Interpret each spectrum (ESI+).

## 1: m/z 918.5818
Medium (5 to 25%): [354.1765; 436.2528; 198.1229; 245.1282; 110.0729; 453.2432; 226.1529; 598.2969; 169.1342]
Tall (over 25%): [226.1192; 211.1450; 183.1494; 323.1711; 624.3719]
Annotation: Fragments with one fitting formula: 169.1342 C9H17N2O+. No confident formula. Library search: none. tR 4.9 min.

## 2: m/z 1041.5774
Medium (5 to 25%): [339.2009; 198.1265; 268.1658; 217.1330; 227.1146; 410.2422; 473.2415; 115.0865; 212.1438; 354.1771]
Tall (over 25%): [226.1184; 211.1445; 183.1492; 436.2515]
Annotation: Ion formula probably C54H77N10O11+. This ion alone may not settle the call. (p = 0.68). tR 5.0 min.

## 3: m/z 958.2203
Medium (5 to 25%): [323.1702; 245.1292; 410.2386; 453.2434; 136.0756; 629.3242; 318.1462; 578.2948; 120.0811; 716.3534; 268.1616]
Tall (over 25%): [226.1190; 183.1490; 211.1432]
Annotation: Fragments with one fitting formula: 136.0756 C8H10NO+, 120.0811 C8H10N+. Commonly read as 136.0756 (tyrosine immonium), 120.0811 (phenylalanine immonium), though other structures fit. No confident formula. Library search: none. tR 5.0 min.

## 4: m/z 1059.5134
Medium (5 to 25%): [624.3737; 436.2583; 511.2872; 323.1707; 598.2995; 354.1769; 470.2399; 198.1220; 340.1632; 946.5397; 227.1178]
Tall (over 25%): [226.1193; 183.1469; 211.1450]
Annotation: No confident formula. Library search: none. tR 5.0 min.

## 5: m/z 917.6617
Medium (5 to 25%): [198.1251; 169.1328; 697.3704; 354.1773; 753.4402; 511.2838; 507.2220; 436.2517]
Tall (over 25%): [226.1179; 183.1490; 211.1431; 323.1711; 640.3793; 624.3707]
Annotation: No confident formula. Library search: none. tR 5.1 min.

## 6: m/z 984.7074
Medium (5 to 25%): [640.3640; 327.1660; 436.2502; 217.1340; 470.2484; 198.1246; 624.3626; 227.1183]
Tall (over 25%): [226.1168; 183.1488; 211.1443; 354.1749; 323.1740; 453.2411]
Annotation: No confident formula. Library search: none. tR 5.2 min.

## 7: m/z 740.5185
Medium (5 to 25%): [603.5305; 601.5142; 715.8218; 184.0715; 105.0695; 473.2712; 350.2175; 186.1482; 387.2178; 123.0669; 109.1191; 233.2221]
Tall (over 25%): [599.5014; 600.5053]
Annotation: Neutral losses: C2H8NO4P to 599.5014. Main product ions: 599.5014 C39H67O4+, 387.2178 C23H31O5+, 186.1482 C10H20NO2+, 105.0695 C8H9+. Ion formula probably C41H75NO8P+. (p = 0.76). tR 7.9 min.

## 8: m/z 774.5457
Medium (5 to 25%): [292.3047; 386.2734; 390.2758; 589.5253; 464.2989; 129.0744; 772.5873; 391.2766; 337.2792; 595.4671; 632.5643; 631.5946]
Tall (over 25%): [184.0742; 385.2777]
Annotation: Ion formula probably C45H77NO7P+. (p = 0.59). tR 9.0 min.

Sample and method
Organism or sample type: Homo sapiens
Acquired on: maXis
Material: breast milk
Method: positive ESI, C18 RP-UPLC, maXis Impact, 10 uL injection
Extract: methanol-water (4:1)
Clinical group: healthy
